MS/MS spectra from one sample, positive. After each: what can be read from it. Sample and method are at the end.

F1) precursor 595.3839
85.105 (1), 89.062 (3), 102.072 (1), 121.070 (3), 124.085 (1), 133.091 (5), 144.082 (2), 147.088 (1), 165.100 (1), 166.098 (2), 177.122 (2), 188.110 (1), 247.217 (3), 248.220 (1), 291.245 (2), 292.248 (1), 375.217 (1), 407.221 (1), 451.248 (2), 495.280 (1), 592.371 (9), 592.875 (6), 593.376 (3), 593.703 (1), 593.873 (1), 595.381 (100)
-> Ion formula probably C31H56NaO9+. This scan alone may not settle the call. Observed at 420 s.

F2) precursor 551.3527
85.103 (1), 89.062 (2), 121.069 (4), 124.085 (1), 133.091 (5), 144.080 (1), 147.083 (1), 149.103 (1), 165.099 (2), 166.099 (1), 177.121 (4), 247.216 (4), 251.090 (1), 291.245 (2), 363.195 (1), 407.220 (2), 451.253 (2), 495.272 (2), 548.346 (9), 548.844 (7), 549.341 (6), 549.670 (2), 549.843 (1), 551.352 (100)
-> Ion formula probably C29H52NaO8+. Another ion of the same compound would help confirm this. Observed at 423 s.

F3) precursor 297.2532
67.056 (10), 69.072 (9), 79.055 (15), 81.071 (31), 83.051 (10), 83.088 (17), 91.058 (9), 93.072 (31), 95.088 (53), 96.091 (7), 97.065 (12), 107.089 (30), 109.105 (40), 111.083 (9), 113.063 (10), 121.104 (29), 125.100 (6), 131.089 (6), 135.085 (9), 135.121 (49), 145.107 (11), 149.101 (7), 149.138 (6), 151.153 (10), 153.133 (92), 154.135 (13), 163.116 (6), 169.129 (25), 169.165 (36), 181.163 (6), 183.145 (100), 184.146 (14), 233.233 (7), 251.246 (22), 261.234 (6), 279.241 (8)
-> Neutral losses: CH2O2 to 251.246. Fragments with one fitting formula: 111.083 C7H11O+, 81.071 C6H9+, 79.055 C6H7+, 67.056 C5H7+. Formula: undetermined. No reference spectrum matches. Observed at 425 s.

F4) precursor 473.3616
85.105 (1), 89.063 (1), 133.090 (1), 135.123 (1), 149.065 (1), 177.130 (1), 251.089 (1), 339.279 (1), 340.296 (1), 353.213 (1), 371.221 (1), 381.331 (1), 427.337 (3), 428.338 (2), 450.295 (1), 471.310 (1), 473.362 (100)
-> Ion formula probably C30H49O4+. This scan alone may not settle the call. Observed at 426 s.

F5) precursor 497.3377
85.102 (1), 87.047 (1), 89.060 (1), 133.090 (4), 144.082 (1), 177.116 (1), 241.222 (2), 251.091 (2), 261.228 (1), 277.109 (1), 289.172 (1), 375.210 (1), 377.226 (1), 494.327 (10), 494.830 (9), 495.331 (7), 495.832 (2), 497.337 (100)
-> Fragments with one fitting formula: 89.060 C4H9O2+, 85.102 C6H13+. Formula: undetermined. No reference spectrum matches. Observed at 430 s.

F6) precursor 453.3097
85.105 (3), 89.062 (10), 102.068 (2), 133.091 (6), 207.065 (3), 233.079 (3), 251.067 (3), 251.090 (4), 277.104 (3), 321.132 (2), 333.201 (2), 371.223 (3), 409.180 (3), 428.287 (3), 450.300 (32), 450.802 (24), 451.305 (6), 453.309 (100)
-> Ion formula probably C22H45O9+. The call may need more than this one scan. Observed at 432 s.

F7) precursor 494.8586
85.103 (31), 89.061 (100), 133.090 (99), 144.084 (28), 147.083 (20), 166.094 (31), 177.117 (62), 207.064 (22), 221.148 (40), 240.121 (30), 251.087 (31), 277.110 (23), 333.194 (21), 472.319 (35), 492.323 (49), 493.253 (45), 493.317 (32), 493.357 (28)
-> Fragments with one fitting formula: 89.061 C4H9O2+, 85.103 C6H13+. Formula: undetermined. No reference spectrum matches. Observed at 433 s.

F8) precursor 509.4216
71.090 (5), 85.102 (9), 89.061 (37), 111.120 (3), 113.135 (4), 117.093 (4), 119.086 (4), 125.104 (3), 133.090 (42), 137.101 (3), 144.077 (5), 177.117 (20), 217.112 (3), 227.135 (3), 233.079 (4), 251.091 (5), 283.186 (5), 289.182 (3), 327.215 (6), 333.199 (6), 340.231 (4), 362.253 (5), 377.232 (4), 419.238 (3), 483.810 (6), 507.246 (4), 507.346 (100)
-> Fragments with one fitting formula: 89.061 C4H9O2+, 85.102 C6H13+. Formula: undetermined. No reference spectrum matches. Observed at 436 s.

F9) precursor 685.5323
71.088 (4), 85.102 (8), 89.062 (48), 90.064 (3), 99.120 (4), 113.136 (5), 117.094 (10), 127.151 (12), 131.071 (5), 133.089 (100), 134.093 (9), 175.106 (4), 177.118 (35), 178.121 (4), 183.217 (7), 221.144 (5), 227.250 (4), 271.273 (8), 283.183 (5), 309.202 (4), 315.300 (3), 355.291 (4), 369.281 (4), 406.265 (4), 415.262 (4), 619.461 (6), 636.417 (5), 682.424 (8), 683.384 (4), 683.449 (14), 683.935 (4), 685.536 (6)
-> Fragments with one fitting formula: 89.062 C4H9O2+, 85.102 C6H13+. Formula: undetermined. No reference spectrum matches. Observed at 437 s.

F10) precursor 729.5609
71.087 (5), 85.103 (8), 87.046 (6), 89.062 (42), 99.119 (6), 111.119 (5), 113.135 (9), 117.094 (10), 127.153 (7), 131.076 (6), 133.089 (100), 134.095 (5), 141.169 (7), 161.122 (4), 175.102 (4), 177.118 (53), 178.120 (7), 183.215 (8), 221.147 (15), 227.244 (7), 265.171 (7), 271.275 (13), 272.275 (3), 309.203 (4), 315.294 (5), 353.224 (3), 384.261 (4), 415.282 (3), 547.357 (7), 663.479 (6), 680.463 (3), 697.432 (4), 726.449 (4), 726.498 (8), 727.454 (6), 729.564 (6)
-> Fragments with one fitting formula: 111.119 C8H15+, 99.119 C7H15+, 87.046 C4H7O2+, 85.103 C6H13+, 71.087 C5H11+. Formula: undetermined. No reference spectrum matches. Observed at 443 s.

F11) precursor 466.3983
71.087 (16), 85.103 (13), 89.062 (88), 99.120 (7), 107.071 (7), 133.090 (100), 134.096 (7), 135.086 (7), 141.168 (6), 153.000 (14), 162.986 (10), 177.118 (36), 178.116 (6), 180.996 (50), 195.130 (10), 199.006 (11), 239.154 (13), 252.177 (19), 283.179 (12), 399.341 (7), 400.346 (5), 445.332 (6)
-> Fragments with one fitting formula: 85.103 C6H13+, 71.087 C5H11+. Formula: undetermined. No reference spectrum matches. Observed at 450 s.

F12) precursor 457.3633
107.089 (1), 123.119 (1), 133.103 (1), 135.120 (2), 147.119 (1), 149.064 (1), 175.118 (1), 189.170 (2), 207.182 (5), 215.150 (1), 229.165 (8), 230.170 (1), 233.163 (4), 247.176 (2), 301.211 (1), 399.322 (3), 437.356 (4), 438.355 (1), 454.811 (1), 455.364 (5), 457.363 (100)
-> Neutral losses: HF to 437.356. Fragments with one fitting formula: 123.119 C9H15+. Formula: undetermined. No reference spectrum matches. Observed at 456 s.

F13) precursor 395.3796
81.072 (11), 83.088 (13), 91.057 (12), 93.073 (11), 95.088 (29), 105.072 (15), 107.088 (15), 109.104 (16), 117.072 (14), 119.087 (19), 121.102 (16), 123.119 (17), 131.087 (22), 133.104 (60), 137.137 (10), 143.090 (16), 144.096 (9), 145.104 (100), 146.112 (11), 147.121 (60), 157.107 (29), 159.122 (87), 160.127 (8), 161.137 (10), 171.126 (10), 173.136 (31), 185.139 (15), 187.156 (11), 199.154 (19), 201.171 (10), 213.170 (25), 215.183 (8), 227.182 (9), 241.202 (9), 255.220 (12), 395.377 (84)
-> Fragments with one fitting formula: 121.102 C9H13+. Formula: undetermined. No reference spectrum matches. Observed at 466 s.

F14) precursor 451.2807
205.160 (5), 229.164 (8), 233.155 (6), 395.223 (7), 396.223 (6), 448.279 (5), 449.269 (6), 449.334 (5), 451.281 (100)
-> Ion formula C27H40NaO4+; adduct and structure open. Another ion of the same compound would help confirm this. Observed at 470 s.

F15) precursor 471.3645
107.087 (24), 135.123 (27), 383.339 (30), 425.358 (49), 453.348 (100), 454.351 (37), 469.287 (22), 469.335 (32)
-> Neutral losses: CH2O2 to 425.358. Fragments with one fitting formula: 107.087 C8H11+. Formula: undetermined. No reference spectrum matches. Observed at 472 s.

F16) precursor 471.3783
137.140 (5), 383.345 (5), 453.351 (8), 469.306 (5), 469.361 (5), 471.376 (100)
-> Ion formula probably C29H52NaO3+. Another ion of the same compound would help confirm this. Observed at 473 s.

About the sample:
Organism or sample type: Homo sapiens
Instrument: maXis
Preparation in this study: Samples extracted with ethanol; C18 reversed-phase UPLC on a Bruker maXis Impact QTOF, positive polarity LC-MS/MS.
This injection: method: C18 RP-UPLC maXis Impact positive mode; clinical group: healthy late preterm infant; material: skin swab
